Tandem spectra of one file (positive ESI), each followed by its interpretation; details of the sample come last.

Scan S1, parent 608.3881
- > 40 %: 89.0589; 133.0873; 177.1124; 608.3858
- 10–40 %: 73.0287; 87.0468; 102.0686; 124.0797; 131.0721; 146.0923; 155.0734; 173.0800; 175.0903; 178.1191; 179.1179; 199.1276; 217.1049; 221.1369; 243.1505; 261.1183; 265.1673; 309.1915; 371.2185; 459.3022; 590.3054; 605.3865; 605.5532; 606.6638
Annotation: Tentative composition C26H58NO14+. Retention 0.3 min.

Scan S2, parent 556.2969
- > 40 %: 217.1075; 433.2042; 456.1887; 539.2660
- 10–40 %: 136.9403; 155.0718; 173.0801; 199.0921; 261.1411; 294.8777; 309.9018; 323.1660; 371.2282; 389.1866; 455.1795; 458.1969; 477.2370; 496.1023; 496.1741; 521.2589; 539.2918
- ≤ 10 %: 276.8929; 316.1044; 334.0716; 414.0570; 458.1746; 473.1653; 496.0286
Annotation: Ion formula C24H46NO13+; adduct and structure open. This scan alone may not settle the call. Retention 0.4 min.

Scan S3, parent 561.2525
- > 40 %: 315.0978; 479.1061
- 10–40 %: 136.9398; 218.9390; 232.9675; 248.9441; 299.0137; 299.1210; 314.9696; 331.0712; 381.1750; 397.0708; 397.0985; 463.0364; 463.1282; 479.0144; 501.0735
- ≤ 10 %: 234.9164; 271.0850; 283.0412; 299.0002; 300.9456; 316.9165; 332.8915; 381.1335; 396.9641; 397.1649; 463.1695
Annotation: Tentative composition C24H42NaO13+. This ion alone may not settle the call. Retention 0.4 min.

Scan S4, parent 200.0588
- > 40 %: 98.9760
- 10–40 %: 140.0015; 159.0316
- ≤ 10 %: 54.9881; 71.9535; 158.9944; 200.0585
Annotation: Reads as calcium adduct ion (CaC7H14NO3+). Confidence 0.58. Retention 0.1 min.

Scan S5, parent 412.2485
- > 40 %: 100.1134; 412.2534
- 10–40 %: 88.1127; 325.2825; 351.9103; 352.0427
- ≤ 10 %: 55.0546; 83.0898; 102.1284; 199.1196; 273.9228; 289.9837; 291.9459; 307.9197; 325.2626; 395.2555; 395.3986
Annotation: Low-mass fragments fit 102.1284 C6H16N+, 88.1127 C5H14N+. Retention 0.1 min.

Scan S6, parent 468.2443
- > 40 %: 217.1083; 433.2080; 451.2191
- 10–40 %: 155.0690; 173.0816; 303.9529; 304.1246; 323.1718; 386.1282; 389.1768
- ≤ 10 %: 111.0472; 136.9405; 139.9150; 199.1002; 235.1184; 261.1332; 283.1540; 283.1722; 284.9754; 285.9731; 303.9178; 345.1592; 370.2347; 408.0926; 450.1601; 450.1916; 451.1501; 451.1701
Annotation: Precursor loses NH3 to 451.2191, H2O + NH3 to 433.2080. Retention 0.4 min.

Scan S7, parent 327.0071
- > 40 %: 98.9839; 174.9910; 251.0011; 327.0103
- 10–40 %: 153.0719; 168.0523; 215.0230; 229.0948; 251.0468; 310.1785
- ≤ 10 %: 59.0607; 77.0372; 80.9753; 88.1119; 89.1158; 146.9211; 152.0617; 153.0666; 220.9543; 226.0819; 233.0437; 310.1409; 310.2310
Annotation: Ion formula C9H19Cl3O4P+; adduct and structure open. This scan alone may not settle the call. Retention 0.1 min.

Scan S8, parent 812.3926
- > 40 %: 812.3907 [C36H62NO19+ (precursor)]
- 10–40 %: 433.2078 [C20H33O10+]; 561.2518 [C26H41O13+]; 649.3040 [C30H49O15+]; 777.3495
- ≤ 10 %: 155.0698 [C8H11O3+]; 173.0814 [C8H13O4+]; 217.1087 [C13H15NO2+•]; 261.1357; 323.1670; 327.1457 [C16H23O7+]; 345.1554 [C16H25O8+]; 389.1804 [C18H29O9+]; 433.2480; 434.2115; 477.2338 [C22H37O11+]; 478.2367; 543.2414 [C26H39O12+]; 605.2794 [C28H45O14+]; 606.2801; 650.3135; 667.3192 [C30H51O16+]; 693.3276; 759.3419 [C36H55O17+]; 794.8867; 795.3662 [C36H59O19+]; 807.0515; 809.8154
Annotation: Tentative composition C36H62NO19+. Confidence 0.90. Retention 0.3 min.

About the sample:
Run type: pooled QC
Study: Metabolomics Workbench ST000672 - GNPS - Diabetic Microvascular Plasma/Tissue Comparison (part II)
